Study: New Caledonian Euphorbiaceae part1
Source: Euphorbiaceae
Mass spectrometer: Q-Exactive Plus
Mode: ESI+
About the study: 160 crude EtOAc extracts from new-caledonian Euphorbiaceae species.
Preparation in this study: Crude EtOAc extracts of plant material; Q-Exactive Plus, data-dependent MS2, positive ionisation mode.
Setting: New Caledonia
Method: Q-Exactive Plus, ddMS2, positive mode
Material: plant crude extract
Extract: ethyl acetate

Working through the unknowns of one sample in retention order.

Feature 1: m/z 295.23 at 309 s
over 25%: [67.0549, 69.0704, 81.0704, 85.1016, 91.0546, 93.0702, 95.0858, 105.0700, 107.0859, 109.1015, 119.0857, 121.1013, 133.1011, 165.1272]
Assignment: Fragments with one fitting formula: 95.0858 C7H11+, 93.0702 C7H9+, 91.0546 C7H7+, 85.1016 C6H13+, 81.0704 C6H9+, 69.0704 C5H9+, 67.0549 C5H7+.

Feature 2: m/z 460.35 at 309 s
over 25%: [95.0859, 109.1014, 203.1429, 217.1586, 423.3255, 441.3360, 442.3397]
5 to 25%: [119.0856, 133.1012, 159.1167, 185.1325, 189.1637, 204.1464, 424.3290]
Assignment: C29H47O4+; most likely C29H46O4 as [M+H]+. No structure assigned. Class: Prenol lipids. The selected precursor is its M+1 isotope peak.

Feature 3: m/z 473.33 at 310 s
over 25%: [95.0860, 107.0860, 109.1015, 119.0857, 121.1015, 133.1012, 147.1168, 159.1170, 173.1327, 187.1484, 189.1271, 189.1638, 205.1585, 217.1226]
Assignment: Fragments with one fitting formula: 173.1327 C13H17+, 119.0857 C9H11+, 109.1015 C8H13+, 107.0860 C8H11+, 95.0860 C7H11+.

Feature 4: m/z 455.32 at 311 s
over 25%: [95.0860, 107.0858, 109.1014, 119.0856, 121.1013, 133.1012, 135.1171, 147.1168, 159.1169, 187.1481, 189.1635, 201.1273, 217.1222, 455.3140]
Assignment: Fragments with one fitting formula: 119.0856 C9H11+, 109.1014 C8H13+, 107.0858 C8H11+, 95.0860 C7H11+.

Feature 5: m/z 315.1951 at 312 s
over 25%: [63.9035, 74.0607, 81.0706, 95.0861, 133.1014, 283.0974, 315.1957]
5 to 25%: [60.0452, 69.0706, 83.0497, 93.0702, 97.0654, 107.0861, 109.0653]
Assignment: Fragments with one fitting formula: 109.0653 C7H9O+, 107.0861 C8H11+, 97.0654 C6H9O+, 95.0861 C7H11+, 93.0702 C7H9+, 83.0497 C5H7O+, 81.0706 C6H9+, 74.0607 C3H8NO+, 69.0706 C5H9+, 60.0452 C2H6NO+.

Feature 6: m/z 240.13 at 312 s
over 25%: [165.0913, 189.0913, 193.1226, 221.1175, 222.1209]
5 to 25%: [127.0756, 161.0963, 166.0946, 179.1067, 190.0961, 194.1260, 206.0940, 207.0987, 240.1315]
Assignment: C13H19O4+; most likely C13H18O4 as [M+H]+. No structure assigned. The selected precursor is its M+1 isotope peak.

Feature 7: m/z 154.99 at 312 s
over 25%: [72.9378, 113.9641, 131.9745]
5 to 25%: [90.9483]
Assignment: Likely inorganic or metal-containing ion.

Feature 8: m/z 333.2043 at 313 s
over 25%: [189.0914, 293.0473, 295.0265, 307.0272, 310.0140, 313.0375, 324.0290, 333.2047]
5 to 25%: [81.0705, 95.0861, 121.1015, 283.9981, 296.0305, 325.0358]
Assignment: Fragments with one fitting formula: 95.0861 C7H11+, 81.0705 C6H9+.

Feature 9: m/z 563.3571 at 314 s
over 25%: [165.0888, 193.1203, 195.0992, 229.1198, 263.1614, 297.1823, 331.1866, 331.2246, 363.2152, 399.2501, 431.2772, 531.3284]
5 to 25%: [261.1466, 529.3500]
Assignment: Unknown.

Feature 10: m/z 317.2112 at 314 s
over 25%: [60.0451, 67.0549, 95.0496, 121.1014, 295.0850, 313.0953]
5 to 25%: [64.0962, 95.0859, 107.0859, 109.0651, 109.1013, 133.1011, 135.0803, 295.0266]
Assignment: Fragments with one fitting formula: 109.1013 C8H13+, 109.0651 C7H9O+, 107.0859 C8H11+, 95.0859 C7H11+, 95.0496 C6H7O+, 67.0549 C5H7+, 60.0451 C2H6NO+.

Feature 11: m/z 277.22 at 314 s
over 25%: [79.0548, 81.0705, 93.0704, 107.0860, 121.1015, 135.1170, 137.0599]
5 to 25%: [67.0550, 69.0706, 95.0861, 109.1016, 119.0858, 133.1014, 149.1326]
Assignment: Fragments with one fitting formula: 69.0706 C5H9+, 67.0550 C5H7+.

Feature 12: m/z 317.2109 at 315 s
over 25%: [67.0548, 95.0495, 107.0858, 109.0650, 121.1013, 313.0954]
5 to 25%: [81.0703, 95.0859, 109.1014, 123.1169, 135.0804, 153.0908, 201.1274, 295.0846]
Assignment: Fragments with one fitting formula: 109.1014 C8H13+, 107.0858 C8H11+, 95.0859 C7H11+, 95.0495 C6H7O+, 81.0703 C6H9+, 67.0548 C5H7+.

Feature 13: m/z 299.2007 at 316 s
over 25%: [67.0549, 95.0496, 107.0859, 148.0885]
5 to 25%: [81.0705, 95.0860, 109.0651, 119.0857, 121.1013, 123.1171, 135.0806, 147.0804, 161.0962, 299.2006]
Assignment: Fragments with one fitting formula: 119.0857 C9H11+, 109.0651 C7H9O+, 107.0859 C8H11+, 95.0860 C7H11+, 95.0496 C6H7O+, 81.0705 C6H9+, 67.0549 C5H7+.

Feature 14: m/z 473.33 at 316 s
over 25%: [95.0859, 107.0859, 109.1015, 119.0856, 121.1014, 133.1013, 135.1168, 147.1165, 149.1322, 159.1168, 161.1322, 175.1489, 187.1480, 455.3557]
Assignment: Fragments with one fitting formula: 161.1322 C12H17+, 149.1322 C11H17+, 119.0856 C9H11+, 109.1015 C8H13+, 107.0859 C8H11+, 95.0859 C7H11+.

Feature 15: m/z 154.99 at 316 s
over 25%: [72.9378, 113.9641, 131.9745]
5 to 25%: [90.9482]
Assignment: Likely inorganic or metal-containing ion.

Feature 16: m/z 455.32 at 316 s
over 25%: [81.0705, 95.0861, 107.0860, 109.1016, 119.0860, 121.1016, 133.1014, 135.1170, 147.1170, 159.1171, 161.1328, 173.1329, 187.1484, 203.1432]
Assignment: Fragments with one fitting formula: 173.1329 C13H17+, 161.1328 C12H17+, 119.0860 C9H11+, 109.1016 C8H13+, 107.0860 C8H11+, 95.0861 C7H11+, 81.0705 C6H9+.

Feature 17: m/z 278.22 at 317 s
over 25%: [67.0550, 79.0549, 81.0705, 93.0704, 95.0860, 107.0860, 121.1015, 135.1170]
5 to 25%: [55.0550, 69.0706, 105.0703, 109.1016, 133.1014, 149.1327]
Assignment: Best ion formula, uncertain: C18H29O2+. Class: Fatty Acyls. The selected precursor is its M+1 isotope peak.

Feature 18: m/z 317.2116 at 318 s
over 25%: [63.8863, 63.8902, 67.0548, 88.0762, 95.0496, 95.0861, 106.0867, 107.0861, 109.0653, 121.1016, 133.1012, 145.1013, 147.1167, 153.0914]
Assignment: Fragments with one fitting formula: 109.0653 C7H9O+, 107.0861 C8H11+, 106.0867 C4H12NO2+, 95.0861 C7H11+, 95.0496 C6H7O+, 88.0762 C4H10NO+, 67.0548 C5H7+.

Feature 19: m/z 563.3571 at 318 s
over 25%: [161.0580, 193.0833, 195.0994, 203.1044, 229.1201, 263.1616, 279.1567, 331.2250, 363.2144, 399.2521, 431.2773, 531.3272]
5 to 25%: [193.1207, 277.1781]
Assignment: Unassigned.

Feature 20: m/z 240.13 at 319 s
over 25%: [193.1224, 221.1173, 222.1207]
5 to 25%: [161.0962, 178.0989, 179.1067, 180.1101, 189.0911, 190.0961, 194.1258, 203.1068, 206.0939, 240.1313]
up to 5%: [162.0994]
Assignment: C13H19O4+; most likely C13H18O4 as [M+H]+. No structure assigned. The selected precursor is its M+1 isotope peak.

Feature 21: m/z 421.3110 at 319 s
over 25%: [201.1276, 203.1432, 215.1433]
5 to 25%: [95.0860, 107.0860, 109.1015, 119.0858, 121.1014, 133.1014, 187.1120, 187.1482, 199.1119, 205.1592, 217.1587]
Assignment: Fragments with one fitting formula: 119.0858 C9H11+, 109.1015 C8H13+, 107.0860 C8H11+, 95.0860 C7H11+.

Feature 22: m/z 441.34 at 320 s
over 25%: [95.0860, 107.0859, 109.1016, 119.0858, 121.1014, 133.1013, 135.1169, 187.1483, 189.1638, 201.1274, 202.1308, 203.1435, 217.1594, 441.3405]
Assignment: Fragments with one fitting formula: 119.0858 C9H11+, 109.1016 C8H13+, 107.0859 C8H11+, 95.0860 C7H11+.

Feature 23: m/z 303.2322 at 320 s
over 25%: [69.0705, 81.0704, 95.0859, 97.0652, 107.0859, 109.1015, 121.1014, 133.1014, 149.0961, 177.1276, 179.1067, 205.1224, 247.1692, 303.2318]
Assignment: Fragments with one fitting formula: 109.1015 C8H13+, 107.0859 C8H11+, 97.0652 C6H9O+, 95.0859 C7H11+, 81.0704 C6H9+, 69.0705 C5H9+.

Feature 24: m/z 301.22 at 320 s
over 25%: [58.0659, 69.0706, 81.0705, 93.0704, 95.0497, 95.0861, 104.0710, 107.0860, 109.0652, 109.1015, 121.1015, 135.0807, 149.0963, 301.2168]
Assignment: Fragments with one fitting formula: 109.1015 C8H13+, 104.0710 C4H10NO2+, 95.0861 C7H11+, 95.0497 C6H7O+, 93.0704 C7H9+, 81.0705 C6H9+, 69.0706 C5H9+, 58.0659 C3H8N+.

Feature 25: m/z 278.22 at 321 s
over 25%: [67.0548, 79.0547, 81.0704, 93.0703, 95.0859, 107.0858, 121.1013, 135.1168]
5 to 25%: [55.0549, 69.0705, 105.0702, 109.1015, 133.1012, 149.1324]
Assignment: Composition C18H29O2+; not identified further. Class: Fatty Acyls. The selected precursor is its M+1 isotope peak.

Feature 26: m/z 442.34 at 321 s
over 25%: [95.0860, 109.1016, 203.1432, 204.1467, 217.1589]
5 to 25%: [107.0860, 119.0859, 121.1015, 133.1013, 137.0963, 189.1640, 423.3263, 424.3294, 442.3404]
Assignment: Composition C29H45O3+; not identified further. The selected precursor is its M+1 isotope peak.

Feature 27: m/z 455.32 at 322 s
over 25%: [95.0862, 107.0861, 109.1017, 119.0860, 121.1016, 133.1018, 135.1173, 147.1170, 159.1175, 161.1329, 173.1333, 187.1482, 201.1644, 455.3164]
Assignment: Fragments with one fitting formula: 173.1333 C13H17+, 161.1329 C12H17+, 119.0860 C9H11+, 109.1017 C8H13+, 107.0861 C8H11+, 95.0862 C7H11+.

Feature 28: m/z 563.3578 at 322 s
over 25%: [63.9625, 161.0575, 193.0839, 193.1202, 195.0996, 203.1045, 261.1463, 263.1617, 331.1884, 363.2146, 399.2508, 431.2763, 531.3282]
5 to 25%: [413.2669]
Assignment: Unassigned.

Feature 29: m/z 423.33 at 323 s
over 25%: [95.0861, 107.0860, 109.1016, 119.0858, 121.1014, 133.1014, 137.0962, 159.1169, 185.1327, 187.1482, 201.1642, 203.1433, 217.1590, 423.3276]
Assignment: Fragments with one fitting formula: 119.0858 C9H11+, 109.1016 C8H13+, 107.0860 C8H11+, 95.0861 C7H11+.
